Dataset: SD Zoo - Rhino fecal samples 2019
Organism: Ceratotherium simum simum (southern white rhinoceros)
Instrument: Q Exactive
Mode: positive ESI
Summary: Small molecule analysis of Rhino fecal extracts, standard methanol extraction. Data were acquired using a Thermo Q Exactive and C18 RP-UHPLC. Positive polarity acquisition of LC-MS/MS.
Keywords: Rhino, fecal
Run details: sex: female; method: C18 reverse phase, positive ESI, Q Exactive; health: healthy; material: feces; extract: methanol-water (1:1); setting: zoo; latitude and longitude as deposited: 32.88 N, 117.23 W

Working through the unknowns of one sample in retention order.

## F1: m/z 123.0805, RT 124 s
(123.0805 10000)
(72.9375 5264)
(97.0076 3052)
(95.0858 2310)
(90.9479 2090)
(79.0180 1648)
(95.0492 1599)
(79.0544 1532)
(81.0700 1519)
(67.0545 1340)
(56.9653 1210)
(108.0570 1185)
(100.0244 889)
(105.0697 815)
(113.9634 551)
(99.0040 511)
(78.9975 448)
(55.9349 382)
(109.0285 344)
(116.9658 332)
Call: Best ion formula, uncertain: C8H11O+. May be an in-source fragment.

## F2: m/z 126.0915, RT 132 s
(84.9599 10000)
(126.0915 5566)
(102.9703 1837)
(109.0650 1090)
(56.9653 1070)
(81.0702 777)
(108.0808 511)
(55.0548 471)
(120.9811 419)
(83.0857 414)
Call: The ion is C7H12NO+. Much of the strong signal is not assigned to this ion.

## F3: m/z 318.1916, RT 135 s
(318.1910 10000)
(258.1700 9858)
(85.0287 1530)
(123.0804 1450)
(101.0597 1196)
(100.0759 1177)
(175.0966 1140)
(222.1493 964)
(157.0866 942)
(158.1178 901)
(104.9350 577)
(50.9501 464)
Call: Best ion formula, uncertain: C15H28NO6+. (p = 0.79).
Peak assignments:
- m/z 318.1910 precursor
- m/z 258.1700 C13H24NO4+
- m/z 222.1493 C13H20NO2+
- m/z 175.0966 C8H15O4+
- m/z 158.1178 C8H16NO2+
- m/z 157.0866 C8H13O3+
- m/z 123.0804 C8H11O+
- m/z 101.0597 C5H9O2+
- m/z 100.0759 C5H10NO+
- m/z 85.0287 C4H5O2+

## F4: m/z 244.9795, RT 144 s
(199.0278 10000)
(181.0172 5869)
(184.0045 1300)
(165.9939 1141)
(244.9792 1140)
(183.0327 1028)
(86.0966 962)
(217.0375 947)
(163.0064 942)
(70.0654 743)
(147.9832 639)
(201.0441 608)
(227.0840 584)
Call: Likely metal adduct ion. (p = 0.66)

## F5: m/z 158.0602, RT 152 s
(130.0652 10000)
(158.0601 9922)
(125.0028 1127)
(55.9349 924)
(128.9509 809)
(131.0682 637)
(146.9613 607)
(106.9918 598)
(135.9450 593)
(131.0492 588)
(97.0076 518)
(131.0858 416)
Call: Likely Indole-3-acetic acid, O=C(O)Cc1c[nH]c2ccccc12 (C10H9NO2, [M+H-H2O]+). Class: Indoles and derivatives. (p = 0.75).
Peak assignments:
- m/z 158.0601 precursor
- m/z 131.0492 C9H7O+
- m/z 130.0652 C9H8N+ indolylmethyl (quinolinium)
Candidates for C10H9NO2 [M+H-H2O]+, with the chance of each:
- Indole-3-acetic acid, O=C(O)Cc1c[nH]c2ccccc12: 0.75
- none of these: 0.25

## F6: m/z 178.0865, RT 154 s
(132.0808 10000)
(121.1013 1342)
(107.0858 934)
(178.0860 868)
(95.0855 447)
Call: Ion C10H12NO2+, likely [M+H]+ of C10H11NO2; structure open. (p = 0.89).
Peak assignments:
- m/z 178.0860 precursor
- m/z 132.0808 C9H10N+
- m/z 107.0858 C8H11+
- m/z 95.0855 C7H11+
Candidates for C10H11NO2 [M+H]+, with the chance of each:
- 1,2,3,4-Tetrahydroisoquinoline-3-carboxylic acid, O=C(O)C1Cc2ccccc2CN1: 0.11
- O=C(O)C1NCCc2ccccc21: 0.03
- none of these: 0.86

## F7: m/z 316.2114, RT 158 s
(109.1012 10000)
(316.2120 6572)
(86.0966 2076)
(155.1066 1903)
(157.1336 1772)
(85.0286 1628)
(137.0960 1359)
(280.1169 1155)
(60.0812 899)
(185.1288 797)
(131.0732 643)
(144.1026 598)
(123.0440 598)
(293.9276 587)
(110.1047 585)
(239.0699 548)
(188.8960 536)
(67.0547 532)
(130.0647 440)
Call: A weak lead: CAR 9:1;O, C16H29NO5, [M+H]+. (p = 0.54).
Peak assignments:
- m/z 316.2120 precursor
- m/z 155.1066 C9H15O2+
- m/z 144.1026 C7H14NO2+
- m/z 137.0960 C9H13O+
- m/z 130.0647 C9H8N+
- m/z 123.0440 C7H7O2+
- m/z 109.1012 C8H13+
- m/z 86.0966 C5H12N+
- m/z 85.0286 C4H5O2+
- m/z 67.0547 C5H7+
- m/z 60.0812 C3H10N+

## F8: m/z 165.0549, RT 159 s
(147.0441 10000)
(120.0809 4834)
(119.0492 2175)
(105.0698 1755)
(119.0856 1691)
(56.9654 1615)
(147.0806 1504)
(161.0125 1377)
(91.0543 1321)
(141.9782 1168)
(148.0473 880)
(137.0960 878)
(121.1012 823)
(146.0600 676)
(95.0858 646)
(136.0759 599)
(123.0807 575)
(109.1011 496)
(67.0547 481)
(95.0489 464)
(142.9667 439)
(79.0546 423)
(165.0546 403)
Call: Neutral losses: H2O to 147.0441, CH2O2 to 119.0492, C2H2O3 to 91.0543. Low-mass fragments fit 105.0698 C8H9+, 91.0543 C7H7+.

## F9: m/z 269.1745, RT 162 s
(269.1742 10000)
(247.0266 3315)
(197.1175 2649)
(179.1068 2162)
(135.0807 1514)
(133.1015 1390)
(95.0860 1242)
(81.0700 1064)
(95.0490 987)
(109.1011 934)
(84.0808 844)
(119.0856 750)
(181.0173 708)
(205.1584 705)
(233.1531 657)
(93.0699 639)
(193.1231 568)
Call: Neutral losses: 2 H2O to 233.1531, CH2O2 + H2O to 205.1584. Low-mass fragments fit 135.0807 C9H11O+, 133.1015 C10H13+, 119.0856 C9H11+, 109.1011 C8H13+, 95.0860 C7H11+, 95.0490 C6H7O+, 93.0699 C7H9+, 84.0808 C5H10N+, 81.0700 C6H9+.

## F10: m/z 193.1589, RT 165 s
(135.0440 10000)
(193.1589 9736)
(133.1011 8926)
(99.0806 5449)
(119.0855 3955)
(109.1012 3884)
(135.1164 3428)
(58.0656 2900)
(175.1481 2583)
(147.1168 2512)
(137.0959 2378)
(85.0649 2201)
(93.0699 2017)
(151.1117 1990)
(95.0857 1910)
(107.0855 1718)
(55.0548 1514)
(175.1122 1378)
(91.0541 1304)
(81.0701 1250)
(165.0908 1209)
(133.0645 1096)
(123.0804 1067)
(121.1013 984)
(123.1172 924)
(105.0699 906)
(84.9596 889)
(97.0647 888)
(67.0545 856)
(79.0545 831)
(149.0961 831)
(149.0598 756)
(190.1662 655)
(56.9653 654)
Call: Ion C13H21O+, likely [M+H]+ of C13H20O; structure open. (p = 0.71).
Peak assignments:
- m/z 193.1589 precursor
- m/z 175.1481 C13H19+
- m/z 151.1117 C10H15O+
- m/z 149.0961 C10H13O+
- m/z 147.1168 C11H15+
- m/z 137.0959 C9H13O+
- m/z 135.1164 C10H15+
- m/z 133.1011 C10H13+
- m/z 123.1172 C9H15+
- m/z 123.0804 C8H11O+
- m/z 121.1013 C9H13+
- m/z 119.0855 C9H11+
- m/z 109.1012 C8H13+
- m/z 107.0855 C8H11+
- m/z 105.0699 C8H9+
- m/z 99.0806 C6H11O+
- m/z 97.0647 C6H9O+
- m/z 95.0857 C7H11+
- m/z 93.0699 C7H9+
- m/z 91.0541 C7H7+
- m/z 85.0649 C5H9O+
- m/z 81.0701 C6H9+
- m/z 79.0545 C6H7+
- m/z 67.0545 C5H7+
- m/z 55.0548 C4H7+
Candidates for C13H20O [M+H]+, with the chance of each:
- Ionone, CC(=O)C=CC1C(C)=CCCC1(C)C: 0.24
- none of these: 0.76

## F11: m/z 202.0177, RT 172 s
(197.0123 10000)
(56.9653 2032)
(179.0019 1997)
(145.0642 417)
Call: Reads as calcium adduct ion (CaC9H8NO2+). (p = 0.55)

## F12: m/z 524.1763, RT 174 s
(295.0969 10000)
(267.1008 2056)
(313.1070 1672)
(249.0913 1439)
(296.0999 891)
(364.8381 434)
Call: Ion C24H30NO12+, likely [M+NH4]+ of C24H26O12; structure open. (p = 0.79).
Peak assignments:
- m/z 313.1070 C18H17O5+
- m/z 295.0969 C18H15O4+
- m/z 267.1008 C17H15O3+
- m/z 249.0913 C17H13O2+

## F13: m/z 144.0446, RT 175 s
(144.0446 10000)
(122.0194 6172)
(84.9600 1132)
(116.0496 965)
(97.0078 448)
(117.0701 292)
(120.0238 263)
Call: The ion is C9H6NO+. This ion alone may not settle the call.

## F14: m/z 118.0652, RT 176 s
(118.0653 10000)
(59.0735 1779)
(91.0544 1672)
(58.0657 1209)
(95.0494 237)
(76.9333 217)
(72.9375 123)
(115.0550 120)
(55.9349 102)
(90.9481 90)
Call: The ion is C8H8N+.

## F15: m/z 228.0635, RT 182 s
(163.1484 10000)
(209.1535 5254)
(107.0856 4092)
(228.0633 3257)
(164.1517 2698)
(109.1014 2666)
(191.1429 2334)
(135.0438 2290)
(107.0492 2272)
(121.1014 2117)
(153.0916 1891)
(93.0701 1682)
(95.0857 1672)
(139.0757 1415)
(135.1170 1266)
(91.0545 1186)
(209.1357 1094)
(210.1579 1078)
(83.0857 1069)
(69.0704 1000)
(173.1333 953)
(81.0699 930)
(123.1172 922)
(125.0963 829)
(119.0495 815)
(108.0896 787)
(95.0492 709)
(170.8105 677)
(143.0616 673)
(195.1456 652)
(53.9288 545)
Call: Low-mass fragments fit 107.0492 C7H7O+, 95.0492 C6H7O+, 93.0701 C7H9+, 91.0545 C7H7+, 81.0699 C6H9+.
